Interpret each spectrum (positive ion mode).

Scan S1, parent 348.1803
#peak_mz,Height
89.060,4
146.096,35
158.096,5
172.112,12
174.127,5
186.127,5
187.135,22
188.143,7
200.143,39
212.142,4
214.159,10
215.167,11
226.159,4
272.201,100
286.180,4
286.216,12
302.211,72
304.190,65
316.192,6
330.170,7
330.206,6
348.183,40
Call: Best ion formula, uncertain: C19H26NO5+. (p = 0.71). RT = 4.8 min.
Fragment ions: 146.096 C10H12N+ | 158.096 C11H12N+ | 172.112 C12H14N+ | 186.127 C13H16N+ | 187.135 C13H17N+• | 188.143 C13H18N+ | 200.143 C14H18N+ | 214.159 C15H20N+ | 215.167 C15H21N+• | 226.159 C16H20N+ | 286.180 C18H24NO2+ | 304.190 C18H26NO3+ | 330.170 C19H24NO4+ | 348.183 precursor

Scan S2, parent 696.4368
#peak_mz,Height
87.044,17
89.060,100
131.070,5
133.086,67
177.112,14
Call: Likely HO-PEG15-OH, OCCOCCOCCOCCOCCOCCOCCOCCOCCOCCOCCOCCOCCOCCOCCO (C30H62O16, [M+NH4]+). Likely class: Organooxygen compounds. (p = 0.89). RT = 4.9 min.
Fragment ions: 87.044 C4H7O2+ | 89.060 C4H9O2+ (*CCOCCO) | 131.070 C6H11O3+ | 177.112 C8H17O4+ (*CCOCCOCCOCCO)
Possible structures for C30H62O16 [M+NH4]+ (probability): 0.89 HO-PEG15-OH, OCCOCCOCCOCCOCCOCCOCCOCCOCCOCCOCCOCCOCCOCCOCCO | 0.11 other

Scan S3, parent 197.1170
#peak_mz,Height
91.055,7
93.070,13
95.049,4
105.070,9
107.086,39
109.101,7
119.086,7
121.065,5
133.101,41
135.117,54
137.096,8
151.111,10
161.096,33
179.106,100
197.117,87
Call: Likely Loliolide, CC1(C)CC(O)CC2(C)OC(=O)C=C12 (C11H16O3, [M+H]+). Likely class: Benzofurans. (p = 0.85). RT = 4.9 min.
Fragment ions: 91.055 C7H7+ | 93.070 C7H9+ | 105.070 C8H9+ | 107.086 C8H11+ | 109.101 C8H13+ | 119.086 C9H11+ | 121.065 C8H9O+ | 135.117 C10H15+ | 137.096 C9H13O+ | 151.111 C10H15O+ | 161.096 C11H13O+ | 179.106 C11H15O2+ | 197.117 precursor
Possible structures for C11H16O3 [M+H]+ (probability): 0.85 Loliolide, CC1(C)CC(O)CC2(C)OC(=O)C=C12 | 0.15 other

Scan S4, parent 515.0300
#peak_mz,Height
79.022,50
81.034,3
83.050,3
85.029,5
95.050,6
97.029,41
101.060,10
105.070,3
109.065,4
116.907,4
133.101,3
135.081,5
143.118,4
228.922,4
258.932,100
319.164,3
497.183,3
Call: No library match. No formula scored well. Fragments with one fitting formula: 101.060 C5H9O2+, 97.029 C5H5O2+, 95.050 C6H7O+, 85.029 C4H5O2+. RT = 4.9 min

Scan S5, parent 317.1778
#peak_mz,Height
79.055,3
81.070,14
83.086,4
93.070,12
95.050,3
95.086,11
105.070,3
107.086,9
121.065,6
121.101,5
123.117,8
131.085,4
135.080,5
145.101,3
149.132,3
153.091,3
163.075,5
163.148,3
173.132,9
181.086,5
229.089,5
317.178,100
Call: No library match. Candidate ion formulas, none certain: C16H29O4S+ (score 0.46, explains 87%); C19H26ClN2+ (score 0.10, explains 69%). Fragments with one fitting formula: 173.132 C13H17+, 149.132 C11H17+, 145.101 C11H13+, 131.085 C10H11+, 123.117 C9H15+, 107.086 C8H11+, 105.070 C8H9+, 95.086 C7H11+, 95.050 C6H7O+, 93.070 C7H9+, 83.086 C6H11+, 81.070 C6H9+, 79.055 C6H7+. RT = 4.9 min

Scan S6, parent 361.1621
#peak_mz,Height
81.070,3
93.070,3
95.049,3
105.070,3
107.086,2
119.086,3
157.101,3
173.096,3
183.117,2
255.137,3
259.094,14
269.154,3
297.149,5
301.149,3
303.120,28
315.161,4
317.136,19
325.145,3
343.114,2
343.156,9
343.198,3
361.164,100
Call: The ion is C18H26NaO6+. This ion alone may not settle the call. RT = 4.9 min

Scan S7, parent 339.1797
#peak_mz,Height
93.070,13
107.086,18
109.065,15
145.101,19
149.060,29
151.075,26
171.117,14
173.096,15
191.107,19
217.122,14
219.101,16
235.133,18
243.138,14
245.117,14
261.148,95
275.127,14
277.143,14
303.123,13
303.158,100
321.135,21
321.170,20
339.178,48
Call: C18H27O6+; most likely C18H26O6 as [M+H]+. No structure assigned. (p = 0.77). RT = 4.9 min.
Fragment ions: 93.070 C7H9+ | 107.086 C8H11+ | 109.065 C7H9O+ | 145.101 C11H13+ | 149.060 C9H9O2+ | 151.075 C9H11O2+ | 171.117 C13H15+ | 173.096 C12H13O+ | 191.107 C12H15O2+ | 217.122 C14H17O2+ | 235.133 C14H19O3+ | 243.138 C16H19O2+ | 245.117 C15H17O3+ | 261.148 C16H21O3+ | 321.170 C18H25O5+ | 339.178 precursor

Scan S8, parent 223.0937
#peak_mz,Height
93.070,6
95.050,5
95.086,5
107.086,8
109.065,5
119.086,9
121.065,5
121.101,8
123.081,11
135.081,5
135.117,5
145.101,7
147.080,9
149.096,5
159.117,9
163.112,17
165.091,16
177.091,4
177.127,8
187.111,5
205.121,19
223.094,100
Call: C10H16NaO4+; most likely C10H16O4 as [M+Na]+. No structure assigned. (p = 0.82). RT = 5.0 min.
Fragment ions: 93.070 C7H9+ | 95.050 C6H7O+ | 95.086 C7H11+ | 107.086 C8H11+ | 109.065 C7H9O+ | 119.086 C9H11+ | 121.065 C8H9O+ | 135.081 C9H11O+ | 147.080 C10H11O+ | 149.096 C10H13O+ | 165.091 C10H13O2+ | 223.094 precursor

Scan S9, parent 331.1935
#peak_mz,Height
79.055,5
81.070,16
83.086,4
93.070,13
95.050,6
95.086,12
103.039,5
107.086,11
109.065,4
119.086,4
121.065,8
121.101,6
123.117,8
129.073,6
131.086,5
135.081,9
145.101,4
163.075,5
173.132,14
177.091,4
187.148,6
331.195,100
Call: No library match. No formula scored well. Fragments with one fitting formula: 173.132 C13H17+, 145.101 C11H13+, 131.086 C10H11+, 123.117 C9H15+, 121.065 C8H9O+, 119.086 C9H11+, 109.065 C7H9O+, 107.086 C8H11+, 103.039 C4H7O3+, 95.086 C7H11+, 95.050 C6H7O+, 93.070 C7H9+, 83.086 C6H11+, 81.070 C6H9+, 79.055 C6H7+. RT = 5.0 min

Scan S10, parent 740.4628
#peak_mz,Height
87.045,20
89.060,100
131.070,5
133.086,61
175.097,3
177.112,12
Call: Likely HO-PEG16-OH, OCCOCCOCCOCCOCCOCCOCCOCCOCCOCCOCCOCCOCCOCCOCCOCCO (C32H66O17, [M+NH4]+). (p = 0.83). RT = 5.0 min.
Fragment ions: 87.045 C4H7O2+ | 89.060 C4H9O2+ (*CCOCCO) | 131.070 C6H11O3+ | 177.112 C8H17O4+ (*CCOCCOCCOCCO)
Possible structures for C32H66O17 [M+NH4]+ (probability): 0.83 HO-PEG16-OH, OCCOCCOCCOCCOCCOCCOCCOCCOCCOCCOCCOCCOCCOCCOCCOCCO | 0.17 other

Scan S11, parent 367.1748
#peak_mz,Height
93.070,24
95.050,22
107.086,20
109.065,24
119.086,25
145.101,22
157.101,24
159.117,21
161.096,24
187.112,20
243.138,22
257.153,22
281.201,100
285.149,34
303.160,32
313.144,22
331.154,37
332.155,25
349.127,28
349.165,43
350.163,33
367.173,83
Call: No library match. No formula scored well. Losses from the precursor: H2O to 349.165, 2 H2O to 331.154, 3 H2O to 313.144, CH2O2 + H2O to 303.160. Fragments with one fitting formula: 161.096 C11H13O+, 159.117 C12H15+, 157.101 C12H13+, 145.101 C11H13+, 119.086 C9H11+, 109.065 C7H9O+, 107.086 C8H11+, 95.050 C6H7O+, 93.070 C7H9+. RT = 5.0 min

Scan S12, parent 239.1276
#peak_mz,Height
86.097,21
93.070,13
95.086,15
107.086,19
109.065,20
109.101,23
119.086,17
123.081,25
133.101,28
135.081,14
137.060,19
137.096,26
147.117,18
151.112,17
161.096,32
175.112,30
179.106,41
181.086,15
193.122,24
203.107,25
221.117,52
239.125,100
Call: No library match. No formula scored well. Losses from the precursor: H2O to 221.117, 2 H2O to 203.107, C2H4O2 to 179.106, CH2O2 + H2O to 175.112. Fragments with one fitting formula: 161.096 C11H13O+, 151.112 C10H15O+, 147.117 C11H15+, 137.096 C9H13O+, 135.081 C9H11O+, 119.086 C9H11+, 109.101 C8H13+, 109.065 C7H9O+, 107.086 C8H11+, 95.086 C7H11+, 93.070 C7H9+, 86.097 C5H12N+. Commonly read as 86.097 (leucine or isoleucine immonium), though other structures fit. RT = 5.0 min

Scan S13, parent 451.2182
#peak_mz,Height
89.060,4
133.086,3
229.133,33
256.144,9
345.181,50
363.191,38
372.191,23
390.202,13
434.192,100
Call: Best ion formula, uncertain: C21H31N4O7+. (p = 0.55). RT = 5.1 min.
Fragment ions: 89.060 C4H9O2+ | 229.133 C14H17N2O+ | 256.144 C15H18N3O+ | 363.191 C19H27N2O5+ | 434.192 C21H28N3O7+

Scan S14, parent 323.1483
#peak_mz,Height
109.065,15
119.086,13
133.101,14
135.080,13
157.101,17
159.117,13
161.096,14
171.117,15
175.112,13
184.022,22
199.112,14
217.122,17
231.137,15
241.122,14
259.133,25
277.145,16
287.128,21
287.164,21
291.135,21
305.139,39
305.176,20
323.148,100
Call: C17H23O6+; most likely C17H22O6 as [M+H]+. No structure assigned. (p = 0.84). RT = 5.1 min.
Fragment ions: 109.065 C7H9O+ | 119.086 C9H11+ | 135.080 C9H11O+ | 157.101 C12H13+ | 159.117 C12H15+ | 161.096 C11H13O+ | 171.117 C13H15+ | 175.112 C12H15O+ | 199.112 C14H15O+ | 217.122 C14H17O2+ | 241.122 C16H17O2+ | 259.133 C16H19O3+ | 277.145 C16H21O4+ | 287.128 C17H19O4+ | 305.139 C17H21O5+ | 323.148 precursor

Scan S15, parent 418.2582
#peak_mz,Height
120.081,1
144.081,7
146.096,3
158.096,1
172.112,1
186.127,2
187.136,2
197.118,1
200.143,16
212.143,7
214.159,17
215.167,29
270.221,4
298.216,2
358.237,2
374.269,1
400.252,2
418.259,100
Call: C24H36NO5+; most likely C24H35NO5 as [M+H]+. No structure assigned. (p = 0.78). RT = 5.1 min.
Fragment ions: 144.081 C10H10N+ | 146.096 C10H12N+ | 158.096 C11H12N+ | 186.127 C13H16N+ | 200.143 C14H18N+ | 212.143 C15H18N+ | 214.159 C15H20N+ | 215.167 C15H21N+• | 270.221 C19H28N+ | 418.259 precursor

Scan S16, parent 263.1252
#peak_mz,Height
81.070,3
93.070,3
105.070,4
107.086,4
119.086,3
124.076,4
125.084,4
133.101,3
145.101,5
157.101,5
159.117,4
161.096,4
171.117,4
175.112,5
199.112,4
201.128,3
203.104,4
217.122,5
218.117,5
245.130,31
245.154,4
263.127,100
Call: The ion is C13H20NaO4+. This ion alone may not settle the call. RT = 5.1 min

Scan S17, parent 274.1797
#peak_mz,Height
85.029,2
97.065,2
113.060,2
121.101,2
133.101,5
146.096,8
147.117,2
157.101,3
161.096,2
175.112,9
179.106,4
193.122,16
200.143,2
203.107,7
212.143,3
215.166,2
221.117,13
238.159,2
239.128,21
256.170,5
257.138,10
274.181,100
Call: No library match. No formula scored well. Losses from the precursor: H2O to 256.170, 2 H2O to 238.159. Fragments with one fitting formula: 157.101 C12H13+, 146.096 C10H12N+, 113.060 C6H9O2+, 97.065 C6H9O+, 85.029 C4H5O2+. RT = 5.1 min

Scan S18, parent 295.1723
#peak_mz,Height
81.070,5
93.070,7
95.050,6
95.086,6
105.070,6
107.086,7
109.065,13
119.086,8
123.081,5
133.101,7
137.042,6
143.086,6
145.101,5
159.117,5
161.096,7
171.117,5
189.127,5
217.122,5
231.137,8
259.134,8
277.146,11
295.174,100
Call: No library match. No formula scored well. Fragments with one fitting formula: 161.096 C11H13O+, 119.086 C9H11+, 109.065 C7H9O+, 107.086 C8H11+, 105.070 C8H9+, 95.086 C7H11+, 95.050 C6H7O+, 93.070 C7H9+, 81.070 C6H9+. RT = 5.2 min

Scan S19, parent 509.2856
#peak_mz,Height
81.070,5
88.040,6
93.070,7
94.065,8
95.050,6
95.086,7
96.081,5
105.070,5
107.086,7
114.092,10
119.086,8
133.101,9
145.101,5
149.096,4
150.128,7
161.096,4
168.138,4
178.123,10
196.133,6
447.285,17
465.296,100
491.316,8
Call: Best ion formula, uncertain: C26H41N2O8+. (p = 0.65). RT = 5.2 min.
Fragment ions: 81.070 C6H9+ | 88.040 C3H6NO2+ | 93.070 C7H9+ | 94.065 C6H8N+ | 95.050 C6H7O+ | 95.086 C7H11+ | 96.081 C6H10N+ | 105.070 C8H9+ | 107.086 C8H11+ | 114.092 C6H12NO+ | 119.086 C9H11+ | 145.101 C11H13+ | 149.096 C10H13O+ | 150.128 C10H16N+ | 161.096 C11H13O+ | 168.138 C10H18NO+ | 178.123 C11H16NO+ | 196.133 C11H18NO2+ | 447.285 C25H39N2O5+ | 465.296 C25H41N2O6+

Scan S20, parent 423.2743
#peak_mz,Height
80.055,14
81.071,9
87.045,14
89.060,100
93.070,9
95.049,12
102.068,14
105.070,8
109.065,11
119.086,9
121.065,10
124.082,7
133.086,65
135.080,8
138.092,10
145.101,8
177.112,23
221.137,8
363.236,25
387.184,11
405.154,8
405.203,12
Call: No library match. Candidate ion formulas, none certain: C24H39O6+ (score 0.40, explains 73%). Fragments with one fitting formula: 145.101 C11H13+, 138.092 C8H12NO+, 135.080 C9H11O+, 121.065 C8H9O+, 119.086 C9H11+, 109.065 C7H9O+, 105.070 C8H9+, 95.049 C6H7O+, 93.070 C7H9+, 89.060 C4H9O2+, 87.045 C4H7O2+, 81.071 C6H9+. Commonly read as 89.060 (polyethylene glycol unit), though other structures fit. RT = 5.2 min

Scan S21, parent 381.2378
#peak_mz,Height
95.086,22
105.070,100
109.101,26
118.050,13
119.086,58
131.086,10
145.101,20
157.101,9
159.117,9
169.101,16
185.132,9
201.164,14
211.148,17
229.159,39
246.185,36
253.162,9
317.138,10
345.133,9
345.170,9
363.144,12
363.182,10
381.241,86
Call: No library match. Candidate ion formulas, none certain: C20H33N2O5+ (score 0.51, explains 62%). If right, neutral C20H32N2O5, [M+H]+. Under C20H33N2O5+: fragment formulas: 246.185 C16H24NO+, 229.159 C16H21O+, 201.164 C15H21+, 185.132 C14H17+, 169.101 C13H13+, 159.117 C12H15+, 157.101 C12H13+, 145.101 C11H13+, 131.086 C10H11+, 119.086 C9H11+, 118.050 C4H8NO3+, 109.101 C8H13+, 105.070 C8H9+, 95.086 C7H11+. RT = 5.2 min

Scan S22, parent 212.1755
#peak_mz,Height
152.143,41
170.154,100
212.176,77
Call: C11H22N3O+; most likely C11H21N3O as [M+H]+. No structure assigned. (p = 0.82). RT = 5.3 min.
Fragment ions: 152.143 C10H18N+ | 170.154 C10H20NO+ | 212.176 precursor

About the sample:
Source given for the study: environmental samples
Mass spectrometer: Q Exactive
This injection: dose: 0 ng; setting: coastal seawater pier; time: 20 h; storage ph: 7; treatment: xenobiotic mix spike; material: seawater extracted on PPL resin
Project: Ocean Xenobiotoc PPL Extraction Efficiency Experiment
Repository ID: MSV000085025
